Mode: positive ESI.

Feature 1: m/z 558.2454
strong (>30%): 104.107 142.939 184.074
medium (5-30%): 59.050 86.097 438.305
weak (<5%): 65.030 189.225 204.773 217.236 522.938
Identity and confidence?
Small ions: 104.107 C5H14NO+, 86.097 C5H12N+, 59.050 C3H7O+. Observed at 4.4 min.

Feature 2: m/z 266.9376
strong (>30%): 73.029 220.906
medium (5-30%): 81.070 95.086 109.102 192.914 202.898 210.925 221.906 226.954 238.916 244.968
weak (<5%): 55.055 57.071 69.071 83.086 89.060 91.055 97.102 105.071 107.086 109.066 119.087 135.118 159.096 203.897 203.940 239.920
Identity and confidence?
Reads as inorganic or metal-containing ion. Observed at 4.4 min.

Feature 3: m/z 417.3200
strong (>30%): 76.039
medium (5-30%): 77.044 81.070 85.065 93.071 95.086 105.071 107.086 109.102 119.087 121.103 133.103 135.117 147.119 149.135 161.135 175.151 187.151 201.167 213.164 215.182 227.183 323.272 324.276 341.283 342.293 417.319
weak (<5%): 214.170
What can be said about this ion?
Small ions: 135.117 C10H15+, 81.070 C6H9+, 76.039 C2H6NO2+. Observed at 4.4 min.

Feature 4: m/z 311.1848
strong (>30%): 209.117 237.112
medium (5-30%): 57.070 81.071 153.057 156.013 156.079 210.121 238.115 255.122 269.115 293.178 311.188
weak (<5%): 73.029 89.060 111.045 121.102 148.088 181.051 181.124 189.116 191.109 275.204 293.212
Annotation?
Ion C17H27O5+, likely [M+H]+ of C17H26O5; structure open. Observed at 4.5 min.

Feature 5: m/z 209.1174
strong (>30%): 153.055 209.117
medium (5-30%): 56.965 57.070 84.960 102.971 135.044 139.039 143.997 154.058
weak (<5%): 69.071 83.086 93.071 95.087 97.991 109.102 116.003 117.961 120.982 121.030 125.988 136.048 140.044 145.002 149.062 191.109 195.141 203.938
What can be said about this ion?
Ion formula probably C12H17O3+. May be an in-source fragment. Observed at 4.5 min.

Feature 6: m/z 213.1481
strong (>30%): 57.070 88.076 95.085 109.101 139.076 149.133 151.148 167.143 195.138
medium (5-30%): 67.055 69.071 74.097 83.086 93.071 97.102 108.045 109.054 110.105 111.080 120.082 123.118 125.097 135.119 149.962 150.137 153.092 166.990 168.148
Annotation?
Neutral losses: H2O to 195.138, CH2O2 to 167.143, CH2O2 + H2O to 149.133. Small ions: 149.133 C11H17+, 109.101 C8H13+, 57.070 C4H9+. Observed at 4.5 min.

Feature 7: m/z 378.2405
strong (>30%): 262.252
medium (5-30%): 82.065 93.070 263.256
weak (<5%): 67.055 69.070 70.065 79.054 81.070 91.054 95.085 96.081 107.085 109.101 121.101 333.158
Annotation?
Fragments: 93.070 C7H9+, 82.065 C5H8N+, 81.070 C6H9+. Composition C18H37NO5P+; not identified further. Observed at 4.5 min.

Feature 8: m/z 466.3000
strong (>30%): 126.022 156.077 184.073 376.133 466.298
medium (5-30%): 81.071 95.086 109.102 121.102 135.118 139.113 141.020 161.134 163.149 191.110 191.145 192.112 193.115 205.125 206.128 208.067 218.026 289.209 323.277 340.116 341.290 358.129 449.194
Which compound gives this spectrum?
Small ions: 121.102 C9H13+, 95.086 C7H11+, 81.071 C6H9+. Observed at 4.5 min.

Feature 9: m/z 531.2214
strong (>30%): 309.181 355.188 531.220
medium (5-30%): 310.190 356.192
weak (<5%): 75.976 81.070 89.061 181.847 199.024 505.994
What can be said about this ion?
Ion C26H36NaO10+, likely [M+Na]+ of C26H36O10; structure open. Observed at 4.5 min.

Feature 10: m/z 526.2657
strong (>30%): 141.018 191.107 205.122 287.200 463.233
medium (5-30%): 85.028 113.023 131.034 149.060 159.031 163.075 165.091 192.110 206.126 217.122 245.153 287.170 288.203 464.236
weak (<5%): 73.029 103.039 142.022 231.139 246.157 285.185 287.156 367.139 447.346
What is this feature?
Ion C26H40NO10+, likely [M+NH4]+ of C26H36O10; structure open. Likely class: Prenol lipids. Observed at 4.5 min.

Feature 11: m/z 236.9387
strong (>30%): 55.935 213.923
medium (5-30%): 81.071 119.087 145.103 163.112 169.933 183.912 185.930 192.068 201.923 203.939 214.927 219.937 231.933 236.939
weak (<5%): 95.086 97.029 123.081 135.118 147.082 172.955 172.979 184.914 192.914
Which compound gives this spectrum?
Reads as inorganic or metal-containing ion. Observed at 4.5 min.

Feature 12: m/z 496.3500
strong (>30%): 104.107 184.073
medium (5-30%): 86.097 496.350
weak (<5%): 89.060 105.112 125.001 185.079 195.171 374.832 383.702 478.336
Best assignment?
Small ions: 104.107 C5H14NO+, 86.097 C5H12N+. Observed at 4.5 min.

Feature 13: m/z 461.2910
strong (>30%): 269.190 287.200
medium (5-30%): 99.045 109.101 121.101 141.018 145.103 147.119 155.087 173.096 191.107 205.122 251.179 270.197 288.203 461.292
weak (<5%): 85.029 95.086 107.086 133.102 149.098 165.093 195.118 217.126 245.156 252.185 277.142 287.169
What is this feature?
Fragments: 287.200 C19H27O2+, 269.190 C19H25O+, 251.179 C19H23+, 205.122 C13H17O2+, 191.107 C12H15O2+, 173.096 C12H13O+. Ion formula probably C27H41O6+. Likely class: Steroids and steroid derivatives. Observed at 4.5 min.

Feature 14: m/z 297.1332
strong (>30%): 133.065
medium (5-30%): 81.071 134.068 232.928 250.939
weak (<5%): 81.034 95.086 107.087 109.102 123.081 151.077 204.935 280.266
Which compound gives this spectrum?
Assigned ions: 133.065 C9H9O+, 107.087 C8H11+, 81.071 C6H9+, 81.034 C5H5O+. Ion C15H21O6+, likely [M+H]+ of C15H20O6; structure open. Observed at 4.5 min.

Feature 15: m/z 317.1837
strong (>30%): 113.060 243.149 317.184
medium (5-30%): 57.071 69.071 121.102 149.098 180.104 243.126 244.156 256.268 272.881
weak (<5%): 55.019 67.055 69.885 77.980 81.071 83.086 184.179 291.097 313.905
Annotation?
Formula candidates: C18H25N2O3+ (score 0.12, explains 67%). Small ions: 121.102 C9H13+, 69.071 C5H9+, 57.071 C4H9+. Observed at 4.6 min.

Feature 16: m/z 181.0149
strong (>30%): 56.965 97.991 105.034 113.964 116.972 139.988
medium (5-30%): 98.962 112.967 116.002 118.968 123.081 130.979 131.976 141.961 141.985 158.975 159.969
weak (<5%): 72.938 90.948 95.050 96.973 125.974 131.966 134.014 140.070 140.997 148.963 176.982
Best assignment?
Reads as inorganic or metal-containing ion. Observed at 4.6 min.

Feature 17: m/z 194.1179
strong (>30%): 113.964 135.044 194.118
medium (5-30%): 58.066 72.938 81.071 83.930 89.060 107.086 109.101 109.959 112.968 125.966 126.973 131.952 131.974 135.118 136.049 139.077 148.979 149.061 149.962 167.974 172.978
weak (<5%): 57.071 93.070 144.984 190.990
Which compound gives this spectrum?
Ion formula probably C11H16NO2+. Observed at 4.6 min.

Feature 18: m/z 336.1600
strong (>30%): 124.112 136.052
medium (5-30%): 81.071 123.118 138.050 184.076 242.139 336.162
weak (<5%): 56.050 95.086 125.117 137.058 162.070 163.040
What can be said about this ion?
Small ions: 124.112 C8H14N+, 81.071 C6H9+. Observed at 4.6 min.

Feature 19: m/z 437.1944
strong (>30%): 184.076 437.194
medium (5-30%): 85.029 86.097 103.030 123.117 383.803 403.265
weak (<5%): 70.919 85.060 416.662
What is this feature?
Small ions: 123.117 C9H15+, 86.097 C5H12N+, 85.029 C4H5O2+. Observed at 4.6 min.

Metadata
Organism or sample type: Homo sapiens
Instrument: Q Exactive
Preparation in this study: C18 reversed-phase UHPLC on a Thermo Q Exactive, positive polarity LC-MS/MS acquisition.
Method: C18 RP-UHPLC, positive mode, Q Exactive
Material: blood plasma
Study: ONR HumanStudy
